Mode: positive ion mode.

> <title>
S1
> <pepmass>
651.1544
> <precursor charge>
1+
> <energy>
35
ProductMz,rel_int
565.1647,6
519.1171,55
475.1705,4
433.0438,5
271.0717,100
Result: Composition C29H31O17+; not identified further. A better scan would help confirm this. Some main peaks are unassigned, so the spectrum may be mixed. RT = 2908 s

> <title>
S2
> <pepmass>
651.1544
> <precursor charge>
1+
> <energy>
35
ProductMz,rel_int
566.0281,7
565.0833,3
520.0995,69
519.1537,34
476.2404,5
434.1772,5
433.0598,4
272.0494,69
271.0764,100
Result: Likely formula C29H30O17 ([M+H]+, ion C29H31O17+). A better scan would help confirm this. RT = 2909 s.
Peaks: m/z 271.0764 C19H11O2+ | m/z 520.0995 C27H20O11+•

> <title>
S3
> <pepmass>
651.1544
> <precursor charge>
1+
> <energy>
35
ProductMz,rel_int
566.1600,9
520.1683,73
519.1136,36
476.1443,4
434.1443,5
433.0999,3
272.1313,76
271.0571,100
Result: Composition C29H31O17+; not identified further. A better scan would help confirm this. Some main peaks are unassigned, so the spectrum may be mixed. RT = 2910 s

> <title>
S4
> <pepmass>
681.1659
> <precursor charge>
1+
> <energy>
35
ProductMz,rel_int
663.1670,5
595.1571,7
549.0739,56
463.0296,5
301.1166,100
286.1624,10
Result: Composition C30H33O18+; not identified further. A better scan would help confirm this. Some main peaks are unassigned, so the spectrum may be mixed. RT = 2915 s

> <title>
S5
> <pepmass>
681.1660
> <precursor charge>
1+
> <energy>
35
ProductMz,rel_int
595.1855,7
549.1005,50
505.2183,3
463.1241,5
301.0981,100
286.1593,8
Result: Composition C30H33O18+; not identified further. A better scan would help confirm this. Some main peaks are unassigned, so the spectrum may be mixed. RT = 2917 s

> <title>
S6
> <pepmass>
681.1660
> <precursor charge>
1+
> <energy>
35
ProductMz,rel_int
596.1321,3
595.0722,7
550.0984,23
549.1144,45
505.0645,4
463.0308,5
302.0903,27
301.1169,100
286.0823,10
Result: Composition C30H33O18+; not identified further. A better scan would help confirm this. Some main peaks are unassigned, so the spectrum may be mixed. RT = 2917 s

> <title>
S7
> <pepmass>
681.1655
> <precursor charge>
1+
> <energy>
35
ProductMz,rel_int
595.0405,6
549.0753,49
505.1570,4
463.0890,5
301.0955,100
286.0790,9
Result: Composition C30H33O18+; not identified further. A better scan would help confirm this. Some main peaks are unassigned, so the spectrum may be mixed. RT = 2919 s

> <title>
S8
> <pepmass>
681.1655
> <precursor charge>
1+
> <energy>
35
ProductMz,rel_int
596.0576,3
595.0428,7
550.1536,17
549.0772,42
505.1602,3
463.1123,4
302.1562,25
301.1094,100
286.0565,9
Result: Composition C30H33O18+; not identified further. A better scan would help confirm this. RT = 2919 s

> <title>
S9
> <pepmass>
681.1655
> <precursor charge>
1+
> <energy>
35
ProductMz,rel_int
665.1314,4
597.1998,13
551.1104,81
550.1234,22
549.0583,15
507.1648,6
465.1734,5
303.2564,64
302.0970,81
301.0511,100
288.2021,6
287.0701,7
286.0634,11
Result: Composition C30H33O18+; not identified further. A better scan would help confirm this. Some main peaks are unassigned, so the spectrum may be mixed. RT = 2920 s

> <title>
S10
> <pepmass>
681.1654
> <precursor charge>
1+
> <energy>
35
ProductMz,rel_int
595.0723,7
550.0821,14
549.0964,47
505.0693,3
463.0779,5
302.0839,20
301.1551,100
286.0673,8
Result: Composition C30H33O18+; not identified further. A better scan would help confirm this. Some main peaks are unassigned, so the spectrum may be mixed. RT = 2921 s

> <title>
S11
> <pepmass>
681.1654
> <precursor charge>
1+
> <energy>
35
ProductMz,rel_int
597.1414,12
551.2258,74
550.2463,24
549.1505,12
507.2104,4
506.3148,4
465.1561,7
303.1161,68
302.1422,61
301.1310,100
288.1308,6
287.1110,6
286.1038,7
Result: Composition C30H33O18+; not identified further. A better scan would help confirm this. RT = 2922 s

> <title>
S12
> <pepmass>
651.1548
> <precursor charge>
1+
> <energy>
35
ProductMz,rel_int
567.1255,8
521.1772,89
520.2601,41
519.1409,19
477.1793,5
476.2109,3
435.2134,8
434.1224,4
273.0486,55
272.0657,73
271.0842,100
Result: Composition C29H31O17+; not identified further. A better scan would help confirm this. Some main peaks are unassigned, so the spectrum may be mixed. RT = 2923 s

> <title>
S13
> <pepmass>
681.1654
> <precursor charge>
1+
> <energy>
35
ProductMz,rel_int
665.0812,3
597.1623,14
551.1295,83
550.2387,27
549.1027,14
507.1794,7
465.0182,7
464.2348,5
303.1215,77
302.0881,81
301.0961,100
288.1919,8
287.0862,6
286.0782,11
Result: Composition C30H33O18+; not identified further. A better scan would help confirm this. Some main peaks are unassigned, so the spectrum may be mixed. RT = 2923 s

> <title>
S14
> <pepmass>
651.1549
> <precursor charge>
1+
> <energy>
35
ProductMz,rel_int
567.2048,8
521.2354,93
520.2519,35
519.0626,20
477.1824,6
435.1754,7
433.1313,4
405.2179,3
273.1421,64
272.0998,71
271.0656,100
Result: Composition C29H31O17+; not identified further. A better scan would help confirm this. Some main peaks are unassigned, so the spectrum may be mixed. RT = 2924 s

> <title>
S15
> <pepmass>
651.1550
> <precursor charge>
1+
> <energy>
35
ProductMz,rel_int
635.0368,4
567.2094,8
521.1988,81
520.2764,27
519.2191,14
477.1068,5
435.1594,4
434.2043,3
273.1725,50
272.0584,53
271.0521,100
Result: Composition C29H31O17+; not identified further. A better scan would help confirm this. Some main peaks are unassigned, so the spectrum may be mixed. RT = 2927 s

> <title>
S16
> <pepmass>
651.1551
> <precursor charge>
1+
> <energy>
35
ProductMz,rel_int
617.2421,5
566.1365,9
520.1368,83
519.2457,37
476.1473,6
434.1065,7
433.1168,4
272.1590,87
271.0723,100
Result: Composition C29H31O17+; not identified further. A better scan would help confirm this. Some main peaks are unassigned, so the spectrum may be mixed. RT = 2931 s

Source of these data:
Listed for the study as a whole: Petroselinum crispum, blank sample
Mass spectrometer: LTQ-FT (Thermo Fisher Scientific)
Run details: cultivar: Paramount; treatment: greenhouse grown; tissue: shoot
Project: LC-MS analysis of parsley
